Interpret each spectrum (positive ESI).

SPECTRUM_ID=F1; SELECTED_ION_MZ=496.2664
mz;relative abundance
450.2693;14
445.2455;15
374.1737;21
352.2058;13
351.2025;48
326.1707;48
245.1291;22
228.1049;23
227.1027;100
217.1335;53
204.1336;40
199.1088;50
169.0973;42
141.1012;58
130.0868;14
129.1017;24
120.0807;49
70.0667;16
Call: By mass alone: 130.0868 C6H12NO2+, 120.0807 C8H10N+. RT 242 s.

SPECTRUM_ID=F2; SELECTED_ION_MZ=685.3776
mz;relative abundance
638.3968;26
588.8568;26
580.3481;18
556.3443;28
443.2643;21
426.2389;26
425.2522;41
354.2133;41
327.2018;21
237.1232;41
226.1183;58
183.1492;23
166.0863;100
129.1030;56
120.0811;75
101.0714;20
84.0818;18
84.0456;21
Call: By mass alone: 129.1030 C6H13N2O+, 120.0811 C8H10N+, 101.0714 C4H9N2O+. RT 243 s.

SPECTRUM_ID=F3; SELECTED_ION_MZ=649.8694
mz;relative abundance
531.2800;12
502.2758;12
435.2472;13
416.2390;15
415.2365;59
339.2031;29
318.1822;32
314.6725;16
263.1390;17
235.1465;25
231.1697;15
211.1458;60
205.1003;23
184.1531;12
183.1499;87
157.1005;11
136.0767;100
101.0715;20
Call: By mass alone: 157.1005 C12H13+, 101.0715 C4H9N2O+. RT 260 s.

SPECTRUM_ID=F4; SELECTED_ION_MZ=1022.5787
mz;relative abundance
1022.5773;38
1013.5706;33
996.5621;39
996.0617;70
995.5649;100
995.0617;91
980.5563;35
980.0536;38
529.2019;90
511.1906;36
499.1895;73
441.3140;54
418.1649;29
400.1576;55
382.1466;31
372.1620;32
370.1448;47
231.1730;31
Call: Precursor loses HCN to 995.5649. RT 290 s.

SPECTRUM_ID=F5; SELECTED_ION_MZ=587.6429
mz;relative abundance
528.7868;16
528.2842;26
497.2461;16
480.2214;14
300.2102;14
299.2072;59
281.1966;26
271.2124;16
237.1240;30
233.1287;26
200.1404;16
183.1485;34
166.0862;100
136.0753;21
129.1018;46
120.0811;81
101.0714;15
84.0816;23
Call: By mass alone: 120.0811 C8H10N+, 101.0714 C4H9N2O+, 84.0816 C5H10N+. RT 235 s.

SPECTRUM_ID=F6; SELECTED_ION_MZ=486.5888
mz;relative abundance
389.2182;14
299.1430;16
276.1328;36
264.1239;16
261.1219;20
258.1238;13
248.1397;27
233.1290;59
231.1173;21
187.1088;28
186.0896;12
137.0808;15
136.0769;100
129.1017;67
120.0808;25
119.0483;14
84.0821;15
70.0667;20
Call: By mass alone: 120.0808 C8H10N+. RT 247 s.

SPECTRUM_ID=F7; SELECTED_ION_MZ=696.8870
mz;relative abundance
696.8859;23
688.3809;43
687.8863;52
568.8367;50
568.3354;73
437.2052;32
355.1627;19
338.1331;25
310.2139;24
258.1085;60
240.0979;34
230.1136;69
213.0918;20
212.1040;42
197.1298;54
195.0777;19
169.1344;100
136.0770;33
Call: By mass alone: 169.1344 C9H17N2O+. RT 250 s.

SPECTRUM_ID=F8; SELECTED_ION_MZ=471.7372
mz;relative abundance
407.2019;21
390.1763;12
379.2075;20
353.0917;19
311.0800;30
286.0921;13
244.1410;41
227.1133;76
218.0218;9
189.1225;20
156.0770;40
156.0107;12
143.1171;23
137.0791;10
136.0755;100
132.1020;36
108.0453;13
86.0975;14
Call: By mass alone: 108.0453 C6H6NO+. RT 214 s.

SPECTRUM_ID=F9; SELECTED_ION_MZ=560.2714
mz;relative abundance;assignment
560.2728;10;precursor
489.2361;3;
414.2167;2;
413.2161;2;
393.1855;3;
392.1797;11;
316.1660;9;C17H22N3O3+
298.1523;4;
246.1151;12;
245.1135;100;C10H17N2O5+
244.1283;3;
217.1346;8;C13H17N2O+
170.1017;3;
169.0969;31;C8H13N2O2+
142.1042;4;
141.1020;23;C7H13N2O+
120.0811;12;C8H10N+
70.0672;5;
Call: Likely CC(N)C(=O)N1CCCC1C(=O)NC(Cc1ccccc1)C(=O)N1CCCC1C(=O)NC(CCC(=O)O)C(=O)O or a close isomer (C27H37N5O8, [M+H]+). Class: Polypeptides. RT 205 s.
Possible structures for C27H37N5O8 [M+H]+ (probability): CC(N)C(=O)N1CCCC1C(=O)NC(Cc1ccccc1)C(=O)N1CCCC1C(=O)NC(CCC(=O)O)C(=O)O 78% | not listed 22%

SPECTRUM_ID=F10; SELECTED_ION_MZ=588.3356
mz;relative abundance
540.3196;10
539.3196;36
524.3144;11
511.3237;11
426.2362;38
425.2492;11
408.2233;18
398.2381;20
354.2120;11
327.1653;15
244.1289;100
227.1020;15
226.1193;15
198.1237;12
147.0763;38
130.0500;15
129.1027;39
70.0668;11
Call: By mass alone: 147.0763 C5H11N2O3+, 130.0500 C5H8NO3+, 129.1027 C6H13N2O+. RT 230 s.

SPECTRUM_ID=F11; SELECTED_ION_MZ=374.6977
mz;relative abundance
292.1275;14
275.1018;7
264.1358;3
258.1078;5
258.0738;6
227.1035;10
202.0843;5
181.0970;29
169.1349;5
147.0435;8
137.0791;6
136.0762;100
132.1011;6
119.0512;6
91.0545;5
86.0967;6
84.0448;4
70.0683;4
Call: By mass alone: 86.0967 C5H12N+. RT 226 s.

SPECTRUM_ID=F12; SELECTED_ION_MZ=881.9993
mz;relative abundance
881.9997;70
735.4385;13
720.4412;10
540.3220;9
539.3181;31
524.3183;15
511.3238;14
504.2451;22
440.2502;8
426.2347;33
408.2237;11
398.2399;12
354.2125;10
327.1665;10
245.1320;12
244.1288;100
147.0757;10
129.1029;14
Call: By mass alone: 147.0757 C5H11N2O3+, 129.1029 C6H13N2O+. RT 230 s.

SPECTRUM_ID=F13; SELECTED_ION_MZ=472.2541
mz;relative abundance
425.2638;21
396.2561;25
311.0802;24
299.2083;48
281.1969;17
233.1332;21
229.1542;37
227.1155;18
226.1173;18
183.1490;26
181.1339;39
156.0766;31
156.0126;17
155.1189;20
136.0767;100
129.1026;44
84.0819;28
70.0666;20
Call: By mass alone: 129.1026 C6H13N2O+. RT 216 s.

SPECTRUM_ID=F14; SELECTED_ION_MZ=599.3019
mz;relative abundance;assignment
599.3008;100;precursor
581.2761;4;
555.2773;5;
527.2153;4;
501.2363;8;
500.2307;33;C19H35N5NaO9+ (loss of C5H9NO)
482.2121;4;
456.2094;10;
429.1938;5;
Call: Tentatively CC(NC(=O)C(NC(=O)C(CO)NC(=O)C(NC(=O)C(N)C(C)C)C(C)O)C(C)O)C(=O)NC(C(=O)O)C(C)C or a related isomer (C24H44N6O10, [M+Na]+). Class: Carboxylic acids and derivatives. RT 63 s.
Possible structures for C24H44N6O10 [M+Na]+ (probability): CC(NC(=O)C(NC(=O)C(CO)NC(=O)C(NC(=O)C(N)C(C)C)C(C)O)C(C)O)C(=O)NC(C(=O)O)C(C)C 13% | not listed 87%

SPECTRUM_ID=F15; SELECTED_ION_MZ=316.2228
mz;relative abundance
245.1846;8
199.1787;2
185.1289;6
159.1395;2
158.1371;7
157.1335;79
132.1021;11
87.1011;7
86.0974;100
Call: Ion formula probably C15H30N3O4+. This spectrum alone may not be enough to confirm it. RT 209 s.

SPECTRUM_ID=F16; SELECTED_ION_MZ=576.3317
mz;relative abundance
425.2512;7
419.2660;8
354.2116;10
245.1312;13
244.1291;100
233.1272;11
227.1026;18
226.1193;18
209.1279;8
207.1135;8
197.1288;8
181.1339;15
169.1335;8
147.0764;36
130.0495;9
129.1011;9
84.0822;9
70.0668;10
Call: By mass alone: 130.0495 C5H8NO3+. RT 214 s.

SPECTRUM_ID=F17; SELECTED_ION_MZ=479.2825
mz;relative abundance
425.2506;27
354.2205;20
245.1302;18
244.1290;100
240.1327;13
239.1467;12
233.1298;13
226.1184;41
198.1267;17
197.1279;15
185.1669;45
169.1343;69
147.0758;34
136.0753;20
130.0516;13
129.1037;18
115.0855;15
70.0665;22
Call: Precursor loses 3 H2O to 425.2506. By mass alone: 169.1343 C9H17N2O+, 147.0758 C5H11N2O3+, 115.0855 C5H11N2O+. RT 227 s.

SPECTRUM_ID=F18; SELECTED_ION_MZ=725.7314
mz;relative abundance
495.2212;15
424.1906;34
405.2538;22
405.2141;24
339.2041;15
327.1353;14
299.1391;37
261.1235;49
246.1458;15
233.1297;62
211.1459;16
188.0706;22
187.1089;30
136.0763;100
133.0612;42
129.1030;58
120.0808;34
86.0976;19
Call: By mass alone: 129.1030 C6H13N2O+, 120.0808 C8H10N+. RT 262 s.

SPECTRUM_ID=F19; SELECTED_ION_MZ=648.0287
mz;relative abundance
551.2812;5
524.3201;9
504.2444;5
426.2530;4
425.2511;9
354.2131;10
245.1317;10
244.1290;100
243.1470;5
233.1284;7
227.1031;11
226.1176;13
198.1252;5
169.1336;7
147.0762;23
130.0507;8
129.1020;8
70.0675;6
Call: By mass alone: 147.0762 C5H11N2O3+, 130.0507 C5H8NO3+. RT 218 s.

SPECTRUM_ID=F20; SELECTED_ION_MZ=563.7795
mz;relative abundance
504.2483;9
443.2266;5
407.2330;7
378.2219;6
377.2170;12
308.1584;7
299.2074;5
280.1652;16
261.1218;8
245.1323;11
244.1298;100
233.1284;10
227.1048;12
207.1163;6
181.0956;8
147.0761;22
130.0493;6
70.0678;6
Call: By mass alone: 147.0761 C5H11N2O3+, 130.0493 C5H8NO3+. RT 167 s.

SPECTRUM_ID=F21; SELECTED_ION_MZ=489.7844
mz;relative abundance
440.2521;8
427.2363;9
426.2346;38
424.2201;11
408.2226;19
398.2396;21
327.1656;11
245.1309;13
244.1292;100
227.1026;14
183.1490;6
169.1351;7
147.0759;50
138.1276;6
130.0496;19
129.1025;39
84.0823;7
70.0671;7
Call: By mass alone: 147.0759 C5H11N2O3+, 138.1276 C9H16N+, 130.0496 C5H8NO3+, 129.1025 C6H13N2O+. RT 224 s.

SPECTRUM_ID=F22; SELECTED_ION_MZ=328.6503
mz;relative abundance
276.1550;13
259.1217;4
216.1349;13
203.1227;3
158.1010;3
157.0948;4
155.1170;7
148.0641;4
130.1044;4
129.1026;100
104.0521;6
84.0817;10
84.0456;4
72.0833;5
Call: By mass alone: 84.0817 C5H10N+. RT 162 s.

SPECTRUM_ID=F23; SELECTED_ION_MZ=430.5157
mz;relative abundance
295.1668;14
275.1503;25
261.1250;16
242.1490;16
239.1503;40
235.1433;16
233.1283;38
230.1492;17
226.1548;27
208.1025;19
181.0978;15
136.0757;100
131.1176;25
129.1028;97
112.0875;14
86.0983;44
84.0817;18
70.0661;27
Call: By mass alone: 129.1028 C6H13N2O+, 84.0817 C5H10N+, 70.0661 C4H8N+. RT 234 s.

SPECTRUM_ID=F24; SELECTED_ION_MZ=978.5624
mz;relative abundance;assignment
978.5619;100;precursor
736.4427;9;
735.4408;23;
707.4434;3;
636.3737;3;
622.3557;4;
553.3366;4;
540.3221;3;
539.3190;12;
523.2842;3;
511.3249;4;
441.2537;4;
440.2495;19;
426.2346;7;
408.2245;2;
245.1317;3;
244.1295;31;
129.1021;2;C6H13N2O+
Call: Ion formula probably C45H76N11O13+. RT 224 s.

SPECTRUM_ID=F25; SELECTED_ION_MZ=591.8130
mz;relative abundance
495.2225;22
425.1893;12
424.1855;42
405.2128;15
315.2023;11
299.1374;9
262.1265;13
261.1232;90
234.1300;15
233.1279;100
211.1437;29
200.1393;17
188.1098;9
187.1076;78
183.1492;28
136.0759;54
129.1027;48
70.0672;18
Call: By mass alone: 129.1027 C6H13N2O+. RT 222 s.

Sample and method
Source given for the study: food metagenome
Acquired on: maXis
Study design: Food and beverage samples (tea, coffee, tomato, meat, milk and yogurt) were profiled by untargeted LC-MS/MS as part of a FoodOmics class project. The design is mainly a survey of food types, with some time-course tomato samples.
Sample: method: C18 reversed-phase UHPLC, maXis Impact, positive mode; extract: ethanol; material: yogurt
Title: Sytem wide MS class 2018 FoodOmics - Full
